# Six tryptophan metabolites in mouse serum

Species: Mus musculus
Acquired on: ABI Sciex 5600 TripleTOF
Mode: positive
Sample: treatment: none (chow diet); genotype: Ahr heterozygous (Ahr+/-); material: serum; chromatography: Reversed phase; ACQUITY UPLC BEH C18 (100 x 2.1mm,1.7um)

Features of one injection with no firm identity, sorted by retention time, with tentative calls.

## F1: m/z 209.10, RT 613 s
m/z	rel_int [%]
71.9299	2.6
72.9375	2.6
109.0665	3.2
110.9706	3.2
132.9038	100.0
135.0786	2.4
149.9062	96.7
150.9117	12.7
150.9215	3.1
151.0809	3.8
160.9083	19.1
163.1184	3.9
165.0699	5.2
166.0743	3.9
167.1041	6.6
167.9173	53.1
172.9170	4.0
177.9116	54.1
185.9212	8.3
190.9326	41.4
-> Reads as inorganic or metal-containing ion.

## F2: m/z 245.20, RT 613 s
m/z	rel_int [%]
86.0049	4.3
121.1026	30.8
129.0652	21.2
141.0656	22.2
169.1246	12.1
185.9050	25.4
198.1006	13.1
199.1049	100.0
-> Reads as inorganic or metal-containing ion. This scan alone may not settle the call.

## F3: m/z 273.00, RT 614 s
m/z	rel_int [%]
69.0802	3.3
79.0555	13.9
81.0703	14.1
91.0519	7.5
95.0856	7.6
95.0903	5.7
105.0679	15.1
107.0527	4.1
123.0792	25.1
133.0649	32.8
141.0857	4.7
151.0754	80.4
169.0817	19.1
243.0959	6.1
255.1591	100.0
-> Reads as inorganic or metal-containing ion. This scan alone may not settle the call.

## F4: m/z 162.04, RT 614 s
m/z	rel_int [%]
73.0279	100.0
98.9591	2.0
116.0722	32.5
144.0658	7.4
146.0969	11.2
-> Small ions: 73.0279 C3H5O2+. Formula: undetermined. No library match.

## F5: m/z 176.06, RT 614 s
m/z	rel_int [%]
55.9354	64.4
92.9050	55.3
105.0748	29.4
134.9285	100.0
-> Reads as inorganic or metal-containing ion. This scan alone may not settle the call.

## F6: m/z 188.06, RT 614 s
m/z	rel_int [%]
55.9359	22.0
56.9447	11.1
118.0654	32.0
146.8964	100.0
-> Reads as inorganic or metal-containing ion. This scan alone may not settle the call.

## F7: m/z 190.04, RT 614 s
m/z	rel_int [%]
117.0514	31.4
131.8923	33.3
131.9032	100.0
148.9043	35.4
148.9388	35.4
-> Reads as inorganic or metal-containing ion. This scan alone may not settle the call.

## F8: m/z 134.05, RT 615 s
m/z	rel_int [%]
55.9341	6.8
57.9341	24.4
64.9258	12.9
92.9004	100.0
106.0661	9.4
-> Reads as inorganic or metal-containing ion.

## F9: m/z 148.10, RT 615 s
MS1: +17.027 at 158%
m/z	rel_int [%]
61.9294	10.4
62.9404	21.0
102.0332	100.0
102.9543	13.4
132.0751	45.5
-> Reads as inorganic or metal-containing ion. This scan alone may not settle the call.

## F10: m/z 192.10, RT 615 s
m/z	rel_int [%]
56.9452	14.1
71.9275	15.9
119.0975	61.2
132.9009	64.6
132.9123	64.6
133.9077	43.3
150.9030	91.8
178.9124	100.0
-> Reads as inorganic or metal-containing ion. This scan alone may not settle the call.

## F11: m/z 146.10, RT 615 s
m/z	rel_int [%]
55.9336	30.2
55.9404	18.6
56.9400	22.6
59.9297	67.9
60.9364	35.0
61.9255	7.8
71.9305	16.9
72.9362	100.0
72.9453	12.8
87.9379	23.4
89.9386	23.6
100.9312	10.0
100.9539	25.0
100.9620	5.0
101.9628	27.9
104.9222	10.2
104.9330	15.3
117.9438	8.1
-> Reads as inorganic or metal-containing ion.

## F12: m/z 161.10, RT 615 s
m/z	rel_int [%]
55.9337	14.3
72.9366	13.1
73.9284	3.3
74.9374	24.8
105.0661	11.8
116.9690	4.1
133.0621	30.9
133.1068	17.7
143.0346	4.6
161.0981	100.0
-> Reads as inorganic or metal-containing ion. This scan alone may not settle the call.

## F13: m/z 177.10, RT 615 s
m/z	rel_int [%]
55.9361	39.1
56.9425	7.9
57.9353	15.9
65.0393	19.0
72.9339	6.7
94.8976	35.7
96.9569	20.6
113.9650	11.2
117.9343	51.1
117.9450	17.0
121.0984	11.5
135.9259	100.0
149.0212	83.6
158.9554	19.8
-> Reads as inorganic or metal-containing ion. This scan alone may not settle the call.

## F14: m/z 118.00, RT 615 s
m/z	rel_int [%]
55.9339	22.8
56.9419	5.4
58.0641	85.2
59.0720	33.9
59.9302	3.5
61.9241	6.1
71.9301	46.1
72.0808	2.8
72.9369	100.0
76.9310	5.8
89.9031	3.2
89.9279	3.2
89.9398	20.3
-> Reads as inorganic or metal-containing ion.

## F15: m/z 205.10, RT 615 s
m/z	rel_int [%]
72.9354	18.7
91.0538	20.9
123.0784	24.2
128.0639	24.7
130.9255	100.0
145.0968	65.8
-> Small ions: 145.0968 C6H13N2O2+, 91.0538 C7H7+. Commonly read as 91.0538 (benzyl or tropylium), though other structures fit. Formula: undetermined. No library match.

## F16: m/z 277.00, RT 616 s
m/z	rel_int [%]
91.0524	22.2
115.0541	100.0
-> Reads as inorganic or metal-containing ion. This scan alone may not settle the call.

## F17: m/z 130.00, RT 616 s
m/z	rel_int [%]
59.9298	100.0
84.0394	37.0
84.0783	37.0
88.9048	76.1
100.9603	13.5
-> Reads as inorganic or metal-containing ion. This scan alone may not settle the call.

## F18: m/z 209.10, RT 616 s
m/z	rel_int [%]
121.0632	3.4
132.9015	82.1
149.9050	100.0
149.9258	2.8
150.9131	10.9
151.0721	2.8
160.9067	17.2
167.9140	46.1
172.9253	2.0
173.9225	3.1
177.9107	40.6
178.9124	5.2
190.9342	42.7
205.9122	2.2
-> Reads as inorganic or metal-containing ion.

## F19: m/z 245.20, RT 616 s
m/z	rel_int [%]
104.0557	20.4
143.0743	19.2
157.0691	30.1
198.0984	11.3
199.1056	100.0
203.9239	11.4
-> Reads as inorganic or metal-containing ion. This scan alone may not settle the call.

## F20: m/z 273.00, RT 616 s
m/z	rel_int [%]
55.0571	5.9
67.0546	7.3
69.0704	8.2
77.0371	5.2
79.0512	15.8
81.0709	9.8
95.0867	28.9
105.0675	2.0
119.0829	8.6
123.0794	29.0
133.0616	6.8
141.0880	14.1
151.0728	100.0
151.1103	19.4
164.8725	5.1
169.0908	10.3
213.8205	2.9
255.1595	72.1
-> Reads as inorganic or metal-containing ion. This scan alone may not settle the call.

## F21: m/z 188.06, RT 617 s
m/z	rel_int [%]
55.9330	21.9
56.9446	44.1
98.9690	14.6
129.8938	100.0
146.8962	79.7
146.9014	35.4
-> Reads as inorganic or metal-containing ion.

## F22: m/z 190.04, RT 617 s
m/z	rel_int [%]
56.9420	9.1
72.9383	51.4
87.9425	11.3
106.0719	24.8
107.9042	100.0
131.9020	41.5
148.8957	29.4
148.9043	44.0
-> Reads as inorganic or metal-containing ion. This scan alone may not settle the call.
